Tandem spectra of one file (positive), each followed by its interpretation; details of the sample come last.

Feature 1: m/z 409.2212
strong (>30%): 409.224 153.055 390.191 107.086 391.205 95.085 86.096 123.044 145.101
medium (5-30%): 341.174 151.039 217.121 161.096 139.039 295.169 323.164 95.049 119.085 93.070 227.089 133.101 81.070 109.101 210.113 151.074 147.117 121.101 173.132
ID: Small ions: 173.132 C13H17+, 153.055 C8H9O3+, 147.117 C11H15+, 145.101 C11H13+, 139.039 C7H7O3+, 123.044 C7H7O2+, 119.085 C9H11+, 109.101 C8H13+, 107.086 C8H11+, 95.085 C7H11+, 95.049 C6H7O+, 93.070 C7H9+, 86.096 C5H12N+, 81.070 C6H9+. Possible markers: 86.096 (leucine or isoleucine immonium). No formula scored well. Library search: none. Elutes at 3.7 min.

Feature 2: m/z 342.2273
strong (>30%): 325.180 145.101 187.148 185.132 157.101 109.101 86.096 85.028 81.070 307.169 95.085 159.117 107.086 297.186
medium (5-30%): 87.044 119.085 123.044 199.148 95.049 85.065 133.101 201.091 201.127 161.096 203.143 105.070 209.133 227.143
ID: The ion is C18H32NO5+. This scan alone may not settle the call. Elutes at 3.7 min.
Annotated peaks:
81.070: C6H9+
85.028: C4H5O2+
85.065: C5H9O+
87.044: C4H7O2+
95.049: C6H7O+
95.085: C7H11+
105.070: C8H9+
107.086: C8H11+
109.101: C8H13+
119.085: C9H11+
123.044: C7H7O2+
145.101: C11H13+ (loss of C7H19NO5)
157.101: C12H13+ (loss of C6H19NO5)
159.117: C12H15+ (loss of C6H17NO5)
161.096: C11H13O+ (loss of C7H19NO4)
185.132: C14H17+ (loss of C4H15NO5)
187.148: C14H19+ (loss of C4H13NO5)
199.148: C15H19+ (loss of C3H13NO5)
209.133: C16H17+ (loss of C2H15NO5)
227.143: C16H19O+ (loss of C2H13NO4)

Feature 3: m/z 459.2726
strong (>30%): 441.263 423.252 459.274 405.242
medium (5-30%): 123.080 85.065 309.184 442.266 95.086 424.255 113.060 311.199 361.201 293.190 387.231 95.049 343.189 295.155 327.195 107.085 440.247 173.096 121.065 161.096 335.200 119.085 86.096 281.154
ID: Ion C27H39O6+, likely [M+H]+ of C27H38O6; structure open. Class: Steroids and steroid derivatives. Elutes at 3.7 min.
Annotated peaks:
85.065: C5H9O+
95.049: C6H7O+
95.086: C7H11+
107.085: C8H11+
113.060: C6H9O2+
119.085: C9H11+
121.065: C8H9O+
123.080: C8H11O+
161.096: C11H13O+
173.096: C12H13O+
281.154: C19H21O2+ (loss of C8H18O4)
293.190: C21H25O+ (loss of C6H14O5)
309.184: C21H25O2+ (loss of C6H14O4)
311.199: C21H27O2+ (loss of C6H12O4)
327.195: C21H27O3+ (loss of C6H12O3)
343.189: C21H27O4+ (loss of C6H12O2)
361.201: C21H29O5+ (loss of C6H10O)
387.231: C27H31O2+ (loss of H8O4)
405.242: C27H33O3+ (loss of 3 H2O)
423.252: C27H35O4+ (loss of 2 H2O)
441.263: C27H37O5+ (loss of H2O)
459.274: C27H39O6+ precursor

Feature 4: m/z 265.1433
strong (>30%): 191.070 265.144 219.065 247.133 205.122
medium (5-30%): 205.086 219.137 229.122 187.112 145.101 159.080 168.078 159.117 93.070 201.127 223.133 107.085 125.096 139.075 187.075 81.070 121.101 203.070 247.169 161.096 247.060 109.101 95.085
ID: Ion C15H21O4+, likely [M+H]+ of C15H20O4; structure open. Elutes at 3.7 min.
Annotated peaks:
81.070: C6H9+ (loss of C9H12O4)
93.070: C7H9+ (loss of C8H12O4)
95.085: C7H11+ (loss of C8H10O4)
107.085: C8H11+ (loss of C7H10O4)
109.101: C8H13+ (loss of C7H8O4)
125.096: C8H13O+ (loss of C7H8O3)
139.075: C8H11O2+ (loss of C7H10O2)
145.101: C11H13+ (loss of C4H8O4)
159.080: C11H11O+ (loss of C4H10O3)
159.117: C12H15+ (loss of C3H6O4)
161.096: C11H13O+ (loss of C4H8O3)
168.078: C9H12O3+•
187.075: C12H11O2+ (loss of C3H10O2)
187.112: C13H15O+ (loss of C2H6O3)
191.070: C11H11O3+ (loss of C4H10O)
201.127: C14H17O+ (loss of CH2O2 + H2O)
203.070: C12H11O3+ (loss of C3H10O)
205.086: C12H13O3+ (loss of C3H8O)
205.122: C13H17O2+ (loss of C2H4O2)
219.137: C14H19O2+ (loss of CH2O2)
223.133: C13H19O3+ (loss of C2H2O)
229.122: C15H17O2+ (loss of 2 H2O)
247.133: C15H19O3+ (loss of H2O)
265.144: C15H21O4+ precursor

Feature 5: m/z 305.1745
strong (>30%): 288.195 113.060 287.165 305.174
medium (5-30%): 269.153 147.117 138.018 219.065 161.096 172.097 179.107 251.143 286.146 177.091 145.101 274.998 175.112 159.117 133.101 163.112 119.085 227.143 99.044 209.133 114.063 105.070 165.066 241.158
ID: Ion C18H25O4+, likely [M+H]+ of C18H24O4; structure open. Elutes at 3.8 min.
Annotated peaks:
99.044: C5H7O2+
105.070: C8H9+
113.060: C6H9O2+ (loss of C12H16O2)
119.085: C9H11+ (loss of C9H14O4)
145.101: C11H13+ (loss of C7H12O4)
147.117: C11H15+ (loss of C7H10O4)
159.117: C12H15+ (loss of C6H10O4)
161.096: C11H13O+ (loss of C7H12O3)
163.112: C11H15O+ (loss of C7H10O3)
175.112: C12H15O+ (loss of C6H10O3)
177.091: C11H13O2+ (loss of C7H12O2)
179.107: C11H15O2+ (loss of C7H10O2)
209.133: C16H17+ (loss of C2H8O4)
219.065: C12H11O4+ (loss of C6H14)
227.143: C16H19O+ (loss of C2H6O3)
241.158: C17H21O+ (loss of CH2O2 + H2O)
251.143: C18H19O+ (loss of 3 H2O)
269.153: C18H21O2+ (loss of 2 H2O)
287.165: C18H23O3+ (loss of H2O)
305.174: C18H25O4+ precursor

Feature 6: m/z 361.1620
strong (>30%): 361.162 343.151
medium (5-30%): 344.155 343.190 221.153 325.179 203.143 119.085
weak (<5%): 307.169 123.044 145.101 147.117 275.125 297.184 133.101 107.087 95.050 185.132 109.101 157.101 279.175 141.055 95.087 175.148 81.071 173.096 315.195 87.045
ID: Ion C18H26NaO6+, likely [M+Na]+ of C18H26O6; structure open. Elutes at 3.6 min.
Annotated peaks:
119.085: C9H11+
123.044: C7H7O2+
145.101: C11H13+
147.117: C11H15+
203.143: C14H19O+ (loss of C4H7NaO5)
221.153: C14H21O2+ (loss of C4H5NaO4)
275.125: C14H20NaO4+ (loss of C4H6O2)
343.151: C18H24NaO5+ (loss of H2O)
361.162: C18H26NaO6+ precursor

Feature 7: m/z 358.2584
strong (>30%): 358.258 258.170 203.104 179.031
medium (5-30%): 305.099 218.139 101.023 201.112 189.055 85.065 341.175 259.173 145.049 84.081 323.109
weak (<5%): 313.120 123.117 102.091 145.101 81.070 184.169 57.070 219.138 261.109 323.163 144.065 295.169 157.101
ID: Ion formula probably C19H36NO5+. Elutes at 3.7 min.
Annotated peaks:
57.070: C4H9+
81.070: C6H9+
84.081: C5H10N+
85.065: C5H9O+
101.023: C4H5O3+
102.091: C5H12NO+
123.117: C9H15+
145.049: C6H9O4+
145.101: C11H13+
184.169: C11H22NO+ (loss of C8H14O4)
201.112: C10H17O4+ (loss of C9H19NO)
218.139: C10H20NO4+ (loss of C9H16O)
258.170: C13H24NO4+ (loss of C6H12O)
358.258: C19H36NO5+ precursor
Candidates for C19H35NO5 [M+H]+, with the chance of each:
CCC(CC)(C(=O)OC)C(=O)OCCN1C(C)(C)CC(O)CC1(C)C (0.11)
CCCCOC(=O)CCC(=O)OCCN1C(C)(C)CC(O)CC1(C)C (in silico) (0.08)
none of these (0.81)

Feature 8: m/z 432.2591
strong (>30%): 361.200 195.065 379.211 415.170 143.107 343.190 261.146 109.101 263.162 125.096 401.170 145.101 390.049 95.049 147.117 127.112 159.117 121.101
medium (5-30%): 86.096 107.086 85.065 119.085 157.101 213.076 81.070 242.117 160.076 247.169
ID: Ion formula probably C21H38NO8+. Elutes at 3.7 min.
Annotated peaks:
81.070: C6H9+
85.065: C5H9O+
95.049: C6H7O+
107.086: C8H11+
109.101: C8H13+
119.085: C9H11+
125.096: C8H13O+
127.112: C8H15O+
143.107: C8H15O2+
145.101: C11H13+
147.117: C11H15+
157.101: C12H13+
159.117: C12H15+
160.076: C10H10NO+
195.065: C10H11O4+
213.076: C10H13O5+
343.190: C21H27O4+ (loss of H11NO4)
361.200: C21H29O5+ (loss of H9NO3)
379.211: C21H31O6+ (loss of 2 H2O + NH3)

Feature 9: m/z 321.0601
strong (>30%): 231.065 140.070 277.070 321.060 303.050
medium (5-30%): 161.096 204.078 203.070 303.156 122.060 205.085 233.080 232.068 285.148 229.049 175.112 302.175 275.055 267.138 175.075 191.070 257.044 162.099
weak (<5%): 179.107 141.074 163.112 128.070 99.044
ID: Tentatively alternarian acid, COc1cc(O)c(C(=O)O)c(-c2c(C)cc(C(=O)O)oc2=O)c1 or a related isomer (C15H12O8, [M+H]+). Elutes at 3.7 min.
Annotated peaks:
99.044: C5H7O2+
175.075: C11H11O2+ (loss of C4H2O6)
191.070: C11H11O3+ (loss of C4H2O5)
203.070: C12H11O3+ (loss of C3H2O5)
205.085: C12H13O3+ (loss of C3O5)
229.049: C13H9O4+ (loss of C2H4O4)
231.065: C13H11O4+ (loss of C2H2O4)
233.080: C13H13O4+ (loss of C2O4)
257.044: C14H9O5+ (loss of CH2O2 + H2O)
275.055: C14H11O6+ (loss of CH2O2)
277.070: C14H13O6+ (loss of CO2)
303.050: C15H11O7+ (loss of H2O)
321.060: C15H13O8+ precursor
Candidates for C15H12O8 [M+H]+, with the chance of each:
alternarian acid, COc1cc(O)c(C(=O)O)c(-c2c(C)cc(C(=O)O)oc2=O)c1 (0.09)
Alternatain B, COc1cc(O)c(C(=O)O)c(-c2cc(=O)oc(C(=O)O)c2C)c1 (0.05)
none of these (0.86)

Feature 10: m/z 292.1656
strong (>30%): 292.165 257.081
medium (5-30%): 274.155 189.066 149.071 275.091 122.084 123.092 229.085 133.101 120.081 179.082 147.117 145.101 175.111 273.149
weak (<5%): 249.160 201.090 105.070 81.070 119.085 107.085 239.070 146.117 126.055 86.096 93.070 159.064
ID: Neutral losses: H2O to 274.155. Small ions: 147.117 C11H15+, 145.101 C11H13+, 126.055 C6H8NO2+, 123.092 C7H11N2+, 120.081 C8H10N+, 119.085 C9H11+, 107.085 C8H11+, 105.070 C8H9+, 93.070 C7H9+, 86.096 C5H12N+, 81.070 C6H9+. Possible markers: 120.081 (phenylalanine immonium). No formula scored well. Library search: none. Elutes at 3.7 min.

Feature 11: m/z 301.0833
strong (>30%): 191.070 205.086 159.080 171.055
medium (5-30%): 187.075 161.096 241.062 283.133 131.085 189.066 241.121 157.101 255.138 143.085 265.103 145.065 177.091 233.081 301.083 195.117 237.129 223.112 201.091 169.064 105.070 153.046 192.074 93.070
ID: Neutral losses: C2H4O2 to 241.062. Small ions: 157.101 C12H13+, 143.085 C11H11+, 131.085 C10H11+, 105.070 C8H9+, 93.070 C7H9+. Tentative formulas, best first: C13H18O6P+ (score 0.33, explains 65%). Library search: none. Elutes at 3.8 min.

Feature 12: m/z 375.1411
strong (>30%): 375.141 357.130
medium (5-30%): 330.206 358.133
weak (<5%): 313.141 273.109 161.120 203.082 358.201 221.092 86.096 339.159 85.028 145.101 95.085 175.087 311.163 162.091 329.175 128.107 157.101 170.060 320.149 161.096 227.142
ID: Ion formula probably C18H24NaO7+. Elutes at 3.7 min.
Annotated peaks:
313.141: C17H22NaO4+ (loss of CH2O3)
357.130: C18H22NaO6+ (loss of H2O)
375.141: C18H24NaO7+ precursor

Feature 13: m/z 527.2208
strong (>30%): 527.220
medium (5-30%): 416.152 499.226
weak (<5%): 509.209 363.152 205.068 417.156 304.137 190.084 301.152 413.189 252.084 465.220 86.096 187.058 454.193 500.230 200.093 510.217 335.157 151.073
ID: Ion formula probably C22H36N2NaO11+. Elutes at 3.7 min.
Annotated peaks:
86.096: C5H12N+
187.058: C6H12NaO5+
190.084: C9H13NNaO2+
205.068: C6H14NaO6+
252.084: C10H15NNaO5+
301.152: C15H22N2NaO3+
304.137: C11H23NNaO7+
363.152: C16H24N2NaO6+ (loss of C6H12O5)
413.189: C17H30N2NaO8+ (loss of C5H6O3)
416.152: C16H27NNaO10+ (loss of C6H9NO)
465.220: C21H34N2NaO8+ (loss of CH2O3)
499.226: C21H36N2NaO10+ (loss of CO)
509.209: C22H34N2NaO10+ (loss of H2O)
527.220: C22H36N2NaO11+ precursor

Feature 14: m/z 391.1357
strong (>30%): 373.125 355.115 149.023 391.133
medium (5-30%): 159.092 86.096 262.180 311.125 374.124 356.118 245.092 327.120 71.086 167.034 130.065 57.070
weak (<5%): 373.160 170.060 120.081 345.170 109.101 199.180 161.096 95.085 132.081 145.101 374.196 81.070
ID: Neutral losses: H2O to 373.125, 2 H2O to 355.115. Tentative formulas, best first: C16H19N6O6+ (score 0.68, explains 81%). The first would be C16H18N6O6 as [M+H]+. If C16H19N6O6+: main product ions: 373.125 C16H17N6O5+, 355.115 C16H15N6O4+, 327.120 C15H15N6O3+, 311.125 C15H15N6O2+, 245.092 C13H13N2O3+, 170.060 C11H8NO+, 167.034 C8H7O4+, 159.092 C10H11N2+, 149.023 C8H5O3+, 130.065 C9H8N+, 86.096 C5H12N+, 71.086 C5H11+, 57.070 C4H9+. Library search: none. Elutes at 3.6 min.

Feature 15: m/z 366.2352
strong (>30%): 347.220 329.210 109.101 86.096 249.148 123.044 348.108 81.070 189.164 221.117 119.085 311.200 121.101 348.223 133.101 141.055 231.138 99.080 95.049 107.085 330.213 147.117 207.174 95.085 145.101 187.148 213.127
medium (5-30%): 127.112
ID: Small ions: 147.117 C11H15+, 145.101 C11H13+, 141.055 C7H9O3+, 127.112 C8H15O+, 123.044 C7H7O2+, 119.085 C9H11+, 109.101 C8H13+, 107.085 C8H11+, 99.080 C6H11O+, 95.085 C7H11+, 95.049 C6H7O+, 86.096 C5H12N+, 81.070 C6H9+. Possible markers: 86.096 (leucine or isoleucine immonium). No formula scored well. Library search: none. Elutes at 3.7 min.

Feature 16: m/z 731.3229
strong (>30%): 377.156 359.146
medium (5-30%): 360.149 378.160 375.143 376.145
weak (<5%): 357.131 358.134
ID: Ion formula probably C36H52NaO14+. Elutes at 3.7 min.
Annotated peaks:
359.146: C18H24NaO6+
375.143: C20H23O7+
377.156: C18H26NaO7+

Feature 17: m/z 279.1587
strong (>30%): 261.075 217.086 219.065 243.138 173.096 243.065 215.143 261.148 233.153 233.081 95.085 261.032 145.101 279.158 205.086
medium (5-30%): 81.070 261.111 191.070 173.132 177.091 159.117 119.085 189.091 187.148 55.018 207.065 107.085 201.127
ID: The ion is C16H23O4+. Elutes at 3.8 min.
Annotated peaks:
55.018: C3H3O+
81.070: C6H9+ (loss of C10H14O4)
95.085: C7H11+ (loss of C9H12O4)
107.085: C8H11+ (loss of C8H12O4)
119.085: C9H11+ (loss of C7H12O4)
145.101: C11H13+ (loss of C5H10O4)
159.117: C12H15+ (loss of C4H8O4)
173.096: C12H13O+ (loss of C4H10O3)
173.132: C13H17+ (loss of C3H6O4)
177.091: C11H13O2+ (loss of C5H10O2)
187.148: C14H19+ (loss of C2H4O4)
189.091: C12H13O2+ (loss of C4H10O2)
191.070: C11H11O3+ (loss of C5H12O)
201.127: C14H17O+ (loss of C2H6O3)
205.086: C12H13O3+ (loss of C4H10O)
207.065: C11H11O4+ (loss of C5H12)
215.143: C15H19O+ (loss of CH2O2 + H2O)
217.086: C13H13O3+ (loss of C3H10O)
233.153: C15H21O2+ (loss of CH2O2)
243.138: C16H19O2+ (loss of 2 H2O)
261.148: C16H21O3+ (loss of H2O)
279.158: C16H23O4+ precursor

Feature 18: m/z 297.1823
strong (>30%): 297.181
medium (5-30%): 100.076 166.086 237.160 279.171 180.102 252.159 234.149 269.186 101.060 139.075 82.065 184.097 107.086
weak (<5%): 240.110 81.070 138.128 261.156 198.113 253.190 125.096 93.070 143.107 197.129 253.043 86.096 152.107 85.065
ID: The ion is C18H26NaO2+. This ion alone may not settle the call. Elutes at 3.6 min.

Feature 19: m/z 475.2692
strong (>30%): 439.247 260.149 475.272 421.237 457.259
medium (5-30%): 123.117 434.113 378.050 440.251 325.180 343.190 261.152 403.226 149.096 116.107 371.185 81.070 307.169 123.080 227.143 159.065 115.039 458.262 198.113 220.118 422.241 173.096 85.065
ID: Neutral losses: H2O to 457.259, 2 H2O to 439.247, 3 H2O to 421.237. Small ions: 149.096 C10H13O+, 123.117 C9H15+, 123.080 C8H11O+, 116.107 C6H14NO+, 115.039 C5H7O3+, 85.065 C5H9O+, 81.070 C6H9+. No formula scored well. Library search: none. Elutes at 3.7 min.

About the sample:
Sample origin: Alternaria
Acquired on: Q Exactive
Sample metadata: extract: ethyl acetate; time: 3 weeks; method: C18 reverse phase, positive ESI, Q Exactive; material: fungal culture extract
Title: Chemical and Genetic Fungal Diversity
Keywords: LCMS, ALTERNARIA
